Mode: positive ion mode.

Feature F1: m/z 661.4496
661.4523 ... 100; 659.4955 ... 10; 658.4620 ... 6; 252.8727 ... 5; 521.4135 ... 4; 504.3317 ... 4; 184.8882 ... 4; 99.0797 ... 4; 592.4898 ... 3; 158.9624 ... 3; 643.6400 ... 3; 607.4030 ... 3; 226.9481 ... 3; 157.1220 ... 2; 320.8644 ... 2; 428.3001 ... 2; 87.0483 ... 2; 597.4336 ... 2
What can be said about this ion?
Neutral losses: CH2O2 + H2O to 597.4336. Fragments with one fitting formula: 157.1220 C9H17O2+. Eluted at 514 s.

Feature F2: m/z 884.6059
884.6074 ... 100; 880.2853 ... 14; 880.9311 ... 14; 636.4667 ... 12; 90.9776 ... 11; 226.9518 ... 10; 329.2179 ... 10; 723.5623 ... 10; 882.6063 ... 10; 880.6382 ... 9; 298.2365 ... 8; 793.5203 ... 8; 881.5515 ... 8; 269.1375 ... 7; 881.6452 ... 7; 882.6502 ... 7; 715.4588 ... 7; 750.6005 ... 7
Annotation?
Composition C46H87NNaO13+; not identified further. A better scan would help confirm this. Eluted at 520 s.

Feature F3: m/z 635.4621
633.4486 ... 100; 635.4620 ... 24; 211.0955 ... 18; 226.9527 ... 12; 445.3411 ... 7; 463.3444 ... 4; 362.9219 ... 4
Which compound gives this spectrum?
Tentative composition C39H64NaO5+. Another ion of the same compound would help confirm this. Eluted at 521 s.

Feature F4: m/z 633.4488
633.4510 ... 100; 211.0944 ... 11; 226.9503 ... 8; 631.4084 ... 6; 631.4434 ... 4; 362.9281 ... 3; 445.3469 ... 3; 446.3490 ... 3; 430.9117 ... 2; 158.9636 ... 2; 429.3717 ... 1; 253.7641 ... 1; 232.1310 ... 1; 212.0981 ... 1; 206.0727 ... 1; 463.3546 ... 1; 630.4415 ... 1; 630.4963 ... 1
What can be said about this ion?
Tentative composition C39H62NaO5+. Another ion of the same compound would help confirm this. Eluted at 522 s.

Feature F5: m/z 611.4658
423.3630 ... 100 (C30H47O+); 424.3681 ... 30; 609.4732 ... 18; 425.3723 ... 12; 608.4694 ... 8; 577.9199 ... 7; 285.2241 ... 7; 404.9112 ... 7; 121.1004 ... 7 (C9H13+); 164.1118 ... 6; 161.1293 ... 6; 609.3950 ... 6; 472.9113 ... 6; 277.1932 ... 5; 187.1134 ... 5; 346.7977 ... 5; 331.2043 ... 5 (C24H27O+); 184.8904 ... 5
Best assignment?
Tentative composition C39H63O5+. Eluted at 523 s.

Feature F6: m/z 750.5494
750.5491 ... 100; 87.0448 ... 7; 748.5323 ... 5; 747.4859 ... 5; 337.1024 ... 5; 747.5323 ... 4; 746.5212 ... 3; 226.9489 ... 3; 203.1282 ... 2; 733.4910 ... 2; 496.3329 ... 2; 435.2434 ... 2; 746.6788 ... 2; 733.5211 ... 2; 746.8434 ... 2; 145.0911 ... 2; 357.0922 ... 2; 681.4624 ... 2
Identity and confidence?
Tentative composition C41H77NNaO9+. Another ion of the same compound would help confirm this. Eluted at 523 s.

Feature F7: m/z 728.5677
276.2684 ... 100 (C19H34N+); 710.5585 ... 81 (C41H76NO8+); 548.5072 ... 56; 549.5115 ... 32; 530.4966 ... 30; 725.5410 ... 28; 277.2617 ... 21; 685.4401 ... 17; 711.5450 ... 15; 531.4958 ... 14 (C32H67O5+); 725.4589 ... 14; 200.1201 ... 12 (C14H16O+•); 117.0948 ... 11; 245.1538 ... 11 (C16H21O2+); 369.3214 ... 11; 259.2428 ... 10 (C19H31+); 728.5775 ... 10; 184.8915 ... 10
What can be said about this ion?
Likely formula C41H77NO9 ([M+H]+, ion C41H78NO9+). Eluted at 523 s.

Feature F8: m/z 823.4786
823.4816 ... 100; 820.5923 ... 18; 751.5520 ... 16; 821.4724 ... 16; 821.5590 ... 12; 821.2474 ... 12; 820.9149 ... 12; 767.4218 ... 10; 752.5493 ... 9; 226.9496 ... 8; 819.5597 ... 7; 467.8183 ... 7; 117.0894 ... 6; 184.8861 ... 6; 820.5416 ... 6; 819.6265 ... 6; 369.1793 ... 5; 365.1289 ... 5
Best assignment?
Tentative composition C42H72NaO14+. A better scan would help confirm this. Eluted at 524 s.

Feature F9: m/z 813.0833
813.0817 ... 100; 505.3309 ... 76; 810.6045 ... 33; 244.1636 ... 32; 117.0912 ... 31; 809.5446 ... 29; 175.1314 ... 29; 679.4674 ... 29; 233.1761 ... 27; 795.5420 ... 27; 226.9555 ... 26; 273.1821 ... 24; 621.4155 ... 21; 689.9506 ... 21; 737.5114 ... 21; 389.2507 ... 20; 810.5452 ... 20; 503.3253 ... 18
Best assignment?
Fragments with one fitting formula: 117.0912 C6H13O2+. Eluted at 526 s.

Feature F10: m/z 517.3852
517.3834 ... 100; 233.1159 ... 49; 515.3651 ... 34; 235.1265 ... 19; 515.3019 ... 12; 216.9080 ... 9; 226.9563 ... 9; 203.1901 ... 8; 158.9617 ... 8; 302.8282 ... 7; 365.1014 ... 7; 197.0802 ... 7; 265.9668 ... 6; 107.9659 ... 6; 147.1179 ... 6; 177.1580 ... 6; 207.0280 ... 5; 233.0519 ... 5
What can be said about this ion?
Tentative composition C30H54NaO5+. A better scan would help confirm this. Eluted at 527 s.

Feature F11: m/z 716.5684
264.2686 ... 100 (C18H34N+); 698.5589 ... 53 (C40H76NO8+); 252.2692 ... 25 (C17H34N+); 713.4958 ... 21; 265.2711 ... 20; 518.4802 ... 20; 536.4924 ... 17 (C38H64O+•); 699.5623 ... 16; 713.4556 ... 13; 184.8891 ... 12; 415.2966 ... 12; 537.5151 ... 11; 414.3035 ... 11; 519.4902 ... 11 (C38H63+); 383.2016 ... 9; 263.2838 ... 9; 520.5099 ... 9 (C34H66NO2+); 115.0759 ... 9 (C6H11O2+)
Annotation?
Composition C40H78NO9+; not identified further. Eluted at 530 s.

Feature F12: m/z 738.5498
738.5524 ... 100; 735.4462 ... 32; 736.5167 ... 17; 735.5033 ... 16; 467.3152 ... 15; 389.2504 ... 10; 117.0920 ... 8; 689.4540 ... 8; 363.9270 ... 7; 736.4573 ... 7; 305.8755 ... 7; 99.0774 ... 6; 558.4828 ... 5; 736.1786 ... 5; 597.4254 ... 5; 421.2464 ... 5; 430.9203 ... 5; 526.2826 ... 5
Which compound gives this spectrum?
Composition C40H77NNaO9+; not identified further. Another ion of the same compound would help confirm this. Eluted at 531 s.

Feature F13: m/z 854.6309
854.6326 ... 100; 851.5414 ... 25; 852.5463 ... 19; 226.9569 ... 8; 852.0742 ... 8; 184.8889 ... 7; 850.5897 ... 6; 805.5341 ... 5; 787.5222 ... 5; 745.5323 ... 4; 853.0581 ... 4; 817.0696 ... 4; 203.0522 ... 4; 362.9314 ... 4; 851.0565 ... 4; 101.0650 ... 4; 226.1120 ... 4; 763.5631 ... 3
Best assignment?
Tentative composition C46H89NNaO11+. Another ion of the same compound would help confirm this. Eluted at 531 s.

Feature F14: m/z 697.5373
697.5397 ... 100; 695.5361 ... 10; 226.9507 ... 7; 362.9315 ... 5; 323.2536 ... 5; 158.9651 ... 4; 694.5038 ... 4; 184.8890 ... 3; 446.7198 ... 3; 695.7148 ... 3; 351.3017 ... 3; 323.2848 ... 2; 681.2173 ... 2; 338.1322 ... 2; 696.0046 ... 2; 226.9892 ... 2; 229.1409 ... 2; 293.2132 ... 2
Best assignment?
Tentative composition C42H74NaO6+. Another ion of the same compound would help confirm this. Eluted at 533 s.

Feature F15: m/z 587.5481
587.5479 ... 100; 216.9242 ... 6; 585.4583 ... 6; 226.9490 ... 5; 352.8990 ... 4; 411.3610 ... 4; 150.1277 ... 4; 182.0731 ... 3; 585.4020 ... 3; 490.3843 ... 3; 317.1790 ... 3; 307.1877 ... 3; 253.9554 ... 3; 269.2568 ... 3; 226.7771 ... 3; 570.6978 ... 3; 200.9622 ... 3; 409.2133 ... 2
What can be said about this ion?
Tentative composition C36H72N2NaO2+. Another ion of the same compound would help confirm this. Eluted at 534 s.

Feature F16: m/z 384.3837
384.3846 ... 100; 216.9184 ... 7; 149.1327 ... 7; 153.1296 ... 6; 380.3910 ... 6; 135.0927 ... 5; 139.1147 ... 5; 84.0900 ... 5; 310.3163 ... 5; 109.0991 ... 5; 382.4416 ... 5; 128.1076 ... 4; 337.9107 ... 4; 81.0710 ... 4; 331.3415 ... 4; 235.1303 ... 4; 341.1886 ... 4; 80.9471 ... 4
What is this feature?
Tentative composition C24H50NO2+. Eluted at 537 s.

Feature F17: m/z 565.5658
565.5692 ... 100 (C36H73N2O2+ precursor); 310.3094 ... 80 (C20H40NO+); 282.2791 ... 80 (C18H36NO+); 311.3133 ... 22; 309.3285 ... 15; 562.4130 ... 15; 327.3365 ... 14 (C20H43N2O+); 563.3698 ... 14; 226.9495 ... 13; 299.3050 ... 13 (C18H39N2O+); 283.2805 ... 11; 281.2938 ... 10 (C18H37N2+); 563.4130 ... 8; 158.9633 ... 7; 362.9231 ... 7; 328.3364 ... 5; 90.9786 ... 5; 282.2304 ... 4
Best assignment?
[M+H]+ of C36H72N2O2; probably N-[2-(hexadecanoylamino)ethyl]octadecanamide, CCCCCCCCCCCCCCCCCC(=O)NCCNC(=O)CCCCCCCCCCCCCCC or a near isomer. A better scan would help confirm this. Eluted at 539 s.
Ranked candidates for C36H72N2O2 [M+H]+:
  N-[2-(hexadecanoylamino)ethyl]octadecanamide, CCCCCCCCCCCCCCCCCC(=O)NCCNC(=O)CCCCCCCCCCCCCCC 0.71
  not listed 0.29

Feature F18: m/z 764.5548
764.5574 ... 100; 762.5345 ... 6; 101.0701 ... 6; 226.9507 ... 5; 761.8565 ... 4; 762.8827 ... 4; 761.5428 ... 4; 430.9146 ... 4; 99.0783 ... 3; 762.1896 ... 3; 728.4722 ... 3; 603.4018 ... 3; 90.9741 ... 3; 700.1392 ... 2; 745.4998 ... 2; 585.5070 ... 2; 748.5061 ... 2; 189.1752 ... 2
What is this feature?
Tentative composition C42H80NNaO7P+. Another ion of the same compound would help confirm this. Eluted at 541 s.

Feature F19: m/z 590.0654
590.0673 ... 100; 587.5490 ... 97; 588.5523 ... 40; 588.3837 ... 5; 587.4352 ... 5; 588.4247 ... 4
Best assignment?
Reads as inorganic or metal-containing ion. A better scan would help confirm this. Eluted at 545 s.

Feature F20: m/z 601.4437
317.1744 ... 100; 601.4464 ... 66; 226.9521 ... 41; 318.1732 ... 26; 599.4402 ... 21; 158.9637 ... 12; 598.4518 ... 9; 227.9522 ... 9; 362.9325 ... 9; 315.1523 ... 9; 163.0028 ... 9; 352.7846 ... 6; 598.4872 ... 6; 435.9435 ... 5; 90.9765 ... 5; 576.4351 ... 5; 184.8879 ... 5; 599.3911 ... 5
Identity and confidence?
Tentative composition C37H61O6+. A better scan would help confirm this. Eluted at 547 s.

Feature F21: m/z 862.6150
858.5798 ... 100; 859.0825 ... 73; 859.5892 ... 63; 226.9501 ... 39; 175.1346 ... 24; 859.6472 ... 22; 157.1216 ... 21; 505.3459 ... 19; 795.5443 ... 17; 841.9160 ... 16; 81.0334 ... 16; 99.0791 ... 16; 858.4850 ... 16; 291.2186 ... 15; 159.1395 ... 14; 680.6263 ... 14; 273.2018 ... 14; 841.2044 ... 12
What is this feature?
Fragments with one fitting formula: 81.0334 C5H5O+. Eluted at 548 s.

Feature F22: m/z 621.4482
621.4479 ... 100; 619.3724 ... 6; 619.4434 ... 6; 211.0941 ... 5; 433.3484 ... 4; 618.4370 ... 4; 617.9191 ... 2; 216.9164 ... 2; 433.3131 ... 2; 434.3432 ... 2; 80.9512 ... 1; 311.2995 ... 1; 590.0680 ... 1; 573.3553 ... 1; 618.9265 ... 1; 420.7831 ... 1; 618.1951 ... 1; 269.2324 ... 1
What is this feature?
Tentative composition C38H62NaO5+. Another ion of the same compound would help confirm this. Eluted at 549 s.

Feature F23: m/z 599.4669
411.3606 ... 100 (C29H47O+); 412.3653 ... 39; 317.1752 ... 14 (C19H25O4+); 226.9483 ... 12; 597.4700 ... 9; 158.9625 ... 5; 413.3713 ... 5; 430.9167 ... 4; 362.9243 ... 4
Best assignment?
Tentative composition C38H63O5+. A better scan would help confirm this. Eluted at 549 s.

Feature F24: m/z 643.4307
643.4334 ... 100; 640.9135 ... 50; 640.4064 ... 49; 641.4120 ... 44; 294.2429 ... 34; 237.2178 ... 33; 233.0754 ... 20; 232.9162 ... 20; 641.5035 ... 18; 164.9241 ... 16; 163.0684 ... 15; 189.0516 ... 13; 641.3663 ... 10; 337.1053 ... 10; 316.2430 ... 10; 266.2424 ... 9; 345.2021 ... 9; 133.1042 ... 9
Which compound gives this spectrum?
No annotation. Eluted at 551 s.

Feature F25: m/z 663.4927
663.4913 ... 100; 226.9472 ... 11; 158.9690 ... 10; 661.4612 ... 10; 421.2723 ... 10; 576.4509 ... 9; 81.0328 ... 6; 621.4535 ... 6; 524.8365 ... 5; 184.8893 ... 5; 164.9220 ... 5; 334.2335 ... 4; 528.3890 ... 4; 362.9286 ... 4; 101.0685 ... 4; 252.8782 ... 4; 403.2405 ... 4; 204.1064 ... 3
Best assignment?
Tentative composition C36H68N2NaO7+. A better scan would help confirm this. Eluted at 552 s.

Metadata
Organism: Homo sapiens
Mass spectrometer: maXis
Material: feces
Study: Danone fermentation study
